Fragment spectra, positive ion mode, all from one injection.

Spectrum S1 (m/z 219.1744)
57.0702 <16.3> <C4H9+ (C11H14O lost)>, 63.9244 <2.6>, 74.0399 <3.1>, 82.9446 <4.7>, 88.9531 <3.0>, 148.1115 <4.1>, 154.9736 <5.4>, 163.1112 <14.3> <C11H15O+ (C4H8 lost)>, 176.1415 <4.1>, 200.9346 <3.0>, 219.1731 <100.0> <C15H23O+ (precursor)>
Interpretation: Ion formula probably C15H23O+. Retention 393 s.
Structure candidates for C15H22O [M+H]+, most likely first: 3,5-Di-tert-butylbenzaldehyde, CC(C)(C)c1cc(C=O)cc(C(C)(C)C)c1, p=0.18 | not listed, p=0.82

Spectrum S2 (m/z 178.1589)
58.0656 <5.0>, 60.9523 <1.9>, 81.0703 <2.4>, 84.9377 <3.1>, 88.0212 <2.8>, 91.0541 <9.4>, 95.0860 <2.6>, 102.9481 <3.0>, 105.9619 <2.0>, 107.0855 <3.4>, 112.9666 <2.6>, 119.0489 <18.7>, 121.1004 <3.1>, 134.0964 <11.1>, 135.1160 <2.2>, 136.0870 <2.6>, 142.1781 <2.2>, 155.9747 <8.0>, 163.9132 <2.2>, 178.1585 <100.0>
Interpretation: Ion formula C12H20N+; adduct and structure open. Retention 417 s.

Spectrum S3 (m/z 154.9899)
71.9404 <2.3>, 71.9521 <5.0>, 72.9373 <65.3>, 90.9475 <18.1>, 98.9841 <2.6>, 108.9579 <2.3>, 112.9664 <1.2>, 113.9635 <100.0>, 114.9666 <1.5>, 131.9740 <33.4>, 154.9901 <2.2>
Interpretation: Likely inorganic or metal-containing ion. Retention 399 s.

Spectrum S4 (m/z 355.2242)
199.0726 <6.8> <C11H12NaO2+ (C10H20O lost)>, 309.2571 <10.1>, 337.2135 <6.2> <C21H30NaO2+ (H2O lost)>, 355.2242 <100.0> <C21H32NaO3+ (precursor)>
Interpretation: Ion formula probably C21H32NaO3+. Retention 389 s.

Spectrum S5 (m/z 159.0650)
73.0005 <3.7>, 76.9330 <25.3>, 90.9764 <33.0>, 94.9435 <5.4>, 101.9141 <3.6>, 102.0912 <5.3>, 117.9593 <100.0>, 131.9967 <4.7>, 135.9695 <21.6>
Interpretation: Likely inorganic or metal-containing ion. Retention 408 s.

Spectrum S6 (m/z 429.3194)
115.0363 <35.4> <C3H8NaO3+>, 149.0959 <12.7> <C10H13O+>, 222.9882 <6.7>, 236.1461 <7.2>, 300.8165 <8.0>, 317.2426 <7.4>, 429.3195 <100.0> <C22H46NaO6+ (precursor)>
Interpretation: Ion formula probably C22H46NaO6+. This scan alone may not settle the call. Retention 411 s.

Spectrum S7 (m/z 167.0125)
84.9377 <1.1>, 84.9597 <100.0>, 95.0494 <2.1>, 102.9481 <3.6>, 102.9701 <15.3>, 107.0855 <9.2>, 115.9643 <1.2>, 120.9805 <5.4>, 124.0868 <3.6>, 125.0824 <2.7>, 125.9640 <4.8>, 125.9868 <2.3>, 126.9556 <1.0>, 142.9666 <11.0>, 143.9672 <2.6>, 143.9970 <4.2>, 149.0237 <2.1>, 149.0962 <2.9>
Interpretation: Likely inorganic or metal-containing ion. Retention 403 s.

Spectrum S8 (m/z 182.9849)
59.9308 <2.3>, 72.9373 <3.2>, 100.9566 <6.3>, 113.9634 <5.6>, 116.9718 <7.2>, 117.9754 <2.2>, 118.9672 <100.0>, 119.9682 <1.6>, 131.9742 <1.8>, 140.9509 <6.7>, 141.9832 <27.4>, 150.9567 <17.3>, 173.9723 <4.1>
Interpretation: Likely inorganic or metal-containing ion. Retention 417 s.

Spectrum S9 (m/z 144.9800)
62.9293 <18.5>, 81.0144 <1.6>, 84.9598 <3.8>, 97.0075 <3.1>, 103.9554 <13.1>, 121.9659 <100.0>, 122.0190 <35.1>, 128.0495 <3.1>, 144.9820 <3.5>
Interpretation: Likely inorganic or metal-containing ion. Retention 399 s.

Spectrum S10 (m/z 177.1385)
58.0656 <5.8> <C3H8N+ (C8H9N lost)>, 70.9172 <3.2>, 70.9419 <3.3>, 81.0695 <4.4> <C6H9+ (C5H8N2 lost)>, 91.0541 <5.4> <C7H7+ (C4H10N2 lost)>, 95.0856 <6.6> <C7H11+ (C4H6N2 lost)>, 99.0167 <3.2>, 107.0851 <3.7> <C8H11+ (C3H6N2 lost)>, 119.0490 <20.8>, 121.1007 <7.9> <C9H13+ (C2H4N2 lost)>, 134.0961 <49.9> <C9H12N+ (C2H5N lost)>, 135.0995 <4.1>, 144.8291 <3.2>, 177.1375 <100.0> <C11H17N2+ (precursor)>
Interpretation: Ion C11H17N2+, likely [M+H]+ of C11H16N2; structure open. Retention 411 s.
Structure candidates for C11H16N2 [M+H]+, most likely first: 1-(3-Methylphenyl)piperazine, Cc1cccc(N2CCNCC2)c1, p=0.20 | 1-(4-methylphenyl)piperazine, Cc1ccc(N2CCNCC2)cc1, p=0.05 | Ortho-Methylphenylpiperazine, Cc1ccccc1N1CCNCC1, p=0.03 | 1-methyl-3-phenylpiperazine, CN1CCNC(c2ccccc2)C1, p=0.03 | not listed, p=0.69

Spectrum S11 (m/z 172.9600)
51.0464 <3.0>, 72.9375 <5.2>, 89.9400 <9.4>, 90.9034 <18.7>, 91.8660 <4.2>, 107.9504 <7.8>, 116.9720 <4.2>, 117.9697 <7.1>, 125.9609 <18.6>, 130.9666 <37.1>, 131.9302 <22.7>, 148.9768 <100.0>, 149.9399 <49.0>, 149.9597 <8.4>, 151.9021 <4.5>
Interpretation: Likely inorganic or metal-containing ion. Retention 415 s.

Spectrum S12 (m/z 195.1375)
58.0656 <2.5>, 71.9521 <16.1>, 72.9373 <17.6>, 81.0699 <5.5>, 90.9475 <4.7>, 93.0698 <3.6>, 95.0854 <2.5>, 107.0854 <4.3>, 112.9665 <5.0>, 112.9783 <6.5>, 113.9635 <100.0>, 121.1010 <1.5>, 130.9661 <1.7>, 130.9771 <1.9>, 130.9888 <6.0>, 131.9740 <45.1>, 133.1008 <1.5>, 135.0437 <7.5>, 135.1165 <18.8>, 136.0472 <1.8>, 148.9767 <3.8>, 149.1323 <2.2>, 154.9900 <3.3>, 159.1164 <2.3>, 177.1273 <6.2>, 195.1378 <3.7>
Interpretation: Ion C12H19O2+, likely [M+H]+ of C12H18O2; structure open. Much of the strong signal is not assigned to this ion. Retention 404 s.

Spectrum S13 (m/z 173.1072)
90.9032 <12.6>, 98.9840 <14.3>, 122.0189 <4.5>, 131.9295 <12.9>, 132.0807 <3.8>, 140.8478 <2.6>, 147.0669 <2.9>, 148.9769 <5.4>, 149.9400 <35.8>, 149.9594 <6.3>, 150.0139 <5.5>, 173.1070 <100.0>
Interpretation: Likely inorganic or metal-containing ion. Retention 400 s.

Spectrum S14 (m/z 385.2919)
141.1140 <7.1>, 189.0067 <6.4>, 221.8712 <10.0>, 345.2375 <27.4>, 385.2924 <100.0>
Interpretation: Ion formula C20H42NaO5+; adduct and structure open. This ion alone may not settle the call. Retention 418 s.

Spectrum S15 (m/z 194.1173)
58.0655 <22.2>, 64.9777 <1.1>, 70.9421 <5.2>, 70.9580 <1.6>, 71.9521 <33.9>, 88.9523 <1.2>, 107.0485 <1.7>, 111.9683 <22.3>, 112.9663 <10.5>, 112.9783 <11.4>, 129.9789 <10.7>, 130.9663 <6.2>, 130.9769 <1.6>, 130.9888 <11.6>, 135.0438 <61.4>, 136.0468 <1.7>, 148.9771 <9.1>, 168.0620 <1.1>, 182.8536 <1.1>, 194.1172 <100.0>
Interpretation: Ion C11H16NO2+, likely [M]+ of C11H16NO2; structure open. Retention 392 s.

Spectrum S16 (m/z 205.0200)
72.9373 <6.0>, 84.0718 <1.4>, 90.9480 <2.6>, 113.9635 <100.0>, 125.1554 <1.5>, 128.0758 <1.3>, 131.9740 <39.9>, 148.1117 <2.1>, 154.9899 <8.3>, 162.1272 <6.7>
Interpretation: Likely inorganic or metal-containing ion. Retention 391 s.

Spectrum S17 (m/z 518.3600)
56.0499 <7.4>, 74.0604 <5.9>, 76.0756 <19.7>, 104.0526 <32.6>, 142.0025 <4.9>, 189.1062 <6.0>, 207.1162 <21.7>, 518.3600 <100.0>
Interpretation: Fragments with one fitting formula: 76.0756 C3H10NO+, 74.0604 C3H8NO+, 56.0499 C3H6N+. No confident formula. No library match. Retention 393 s.

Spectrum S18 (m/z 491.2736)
118.9980 <5.6> <C3H3O5+>, 176.9921 <94.0> <C3H7NaO5P+>, 178.1349 <6.6>, 195.0028 <30.3> <C3H9NaO6P+>, 251.0289 <81.0> <C6H13NaO7P+>, 327.3737 <6.0>, 399.2282 <30.7> <C21H36O5P+ (CH9NaO3 lost)>, 431.0633 <6.8>, 491.2740 <100.0> <C22H45NaO8P+ (precursor)>
Interpretation: Probably LPG O-16:1, C22H45O8P, as [M+Na]+. Retention 400 s.

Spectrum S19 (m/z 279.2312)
67.0545 <60.9> <C5H7+>, 69.0702 <17.8> <C5H9+>, 71.0858 <73.3> <C5H11+>, 79.0544 <15.1> <C6H7+>, 80.9478 <25.9>, 81.0699 <100.0> <C6H9+ (C12H22O2 lost)>, 93.0701 <19.8> <C7H9+ (C11H22O2 lost)>, 95.0854 <96.5> <C7H11+ (C11H20O2 lost)>, 99.0802 <59.2> <C6H11O+ (C12H20O lost)>, 105.0696 <15.0> <C8H9+ (C10H22O2 lost)>, 107.0854 <17.3> <C8H11+ (C10H20O2 lost)>, 109.1010 <36.9> <C8H13+ (C10H18O2 lost)>, 119.0855 <12.2> <C9H11+ (C9H20O2 lost)>, 121.1010 <13.5> <C9H13+ (C9H18O2 lost)>, 123.1167 <19.7> <C9H15+ (C9H16O2 lost)>, 133.1013 <10.7> <C10H13+ (C8H18O2 lost)>, 135.1168 <13.0> <C10H15+ (C8H16O2 lost)>, 137.1325 <21.1> <C10H17+ (C8H14O2 lost)>, 147.1165 <62.5> <C11H15+ (C7H16O2 lost)>, 149.1324 <10.8> <C11H17+ (C7H14O2 lost)>, 153.1275 <13.9> <C10H17O+ (C8H14O lost)>, 163.1115 <14.6> <C11H15O+ (C7H16O lost)>, 163.1479 <13.4> <C12H19+ (C6H12O2 lost)>, 165.1272 <27.1> <C11H17O+ (C7H14O lost)>, 173.1324 <14.0>, 243.2114 <9.5> <C18H27+ (2 H2O lost)>, 261.2208 <20.4> <C18H29O+ (H2O lost)>, 279.2312 <93.0> <C18H31O2+ (precursor)>
Interpretation: Ion formula C18H31O2+; adduct and structure open. Retention 409 s.

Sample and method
Species: Rattus norvegicus
Instrument: Q Exactive
Material: cecum
Method: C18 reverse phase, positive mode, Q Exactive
Extract: 50% MeOH
Setting: site NY
Study: CMI - SEED - Cecum Metabolomics
Keywords: rat, cecum, SEED, CMI
